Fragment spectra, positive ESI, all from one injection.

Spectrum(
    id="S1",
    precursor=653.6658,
    msms=[(146.089, 3), (183.073, 3), (239.142, 3), (244.275, 3), (310.309, 36, "C20H40NO+"), (311.311, 6), (313.269, 5), (327.282, 3), (327.336, 100, "C20H43N2O+"), (328.337, 22), (489.137, 4), (558.178, 3)]
)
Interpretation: Ion formula probably C40H85N4O2+. Another ion of the same compound would help confirm this. (p = 0.84). RT = 6.7 min

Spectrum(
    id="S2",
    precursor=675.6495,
    msms=[(89.057, 8), (104.108, 9, "C5H14NO+"), (112.110, 9), (124.014, 7), (146.979, 10), (167.982, 6), (186.139, 7), (186.978, 7), (198.972, 10), (204.080, 8), (272.178, 7), (273.166, 7), (283.142, 8), (310.307, 8, "C20H40NO+"), (324.318, 8), (326.236, 8), (327.334, 7, "C20H43N2O+"), (339.283, 7), (348.421, 7), (349.316, 100, "C20H42N2NaO+"), (350.321, 38), (351.087, 9), (351.306, 7), (518.332, 7), (537.479, 7), (538.483, 11), (553.168, 8), (572.246, 9)]
)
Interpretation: Ion formula probably C40H84N4NaO2+. Another ion of the same compound would help confirm this. (p = 0.85). RT = 6.7 min

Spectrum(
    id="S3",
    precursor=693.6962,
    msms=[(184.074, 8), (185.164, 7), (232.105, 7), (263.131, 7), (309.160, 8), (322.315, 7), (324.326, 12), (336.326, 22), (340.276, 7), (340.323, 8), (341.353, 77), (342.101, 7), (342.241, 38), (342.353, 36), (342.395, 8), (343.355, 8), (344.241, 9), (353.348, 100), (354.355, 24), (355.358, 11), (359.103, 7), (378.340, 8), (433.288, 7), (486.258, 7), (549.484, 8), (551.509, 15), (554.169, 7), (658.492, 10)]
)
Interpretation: Tentative formulas, best first: C43H89N4O2+ 0.13. RT = 6.9 min

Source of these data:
Organism listed for the study: Homo sapiens
Acquired on: maXis
Study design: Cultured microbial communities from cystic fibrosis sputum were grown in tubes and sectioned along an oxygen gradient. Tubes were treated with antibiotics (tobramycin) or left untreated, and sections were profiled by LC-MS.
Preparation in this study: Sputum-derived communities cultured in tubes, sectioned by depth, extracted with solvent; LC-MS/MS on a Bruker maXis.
Material: sputum culture section
Data set: 3D WinCF Tubes
Tags: cystic fibrosis
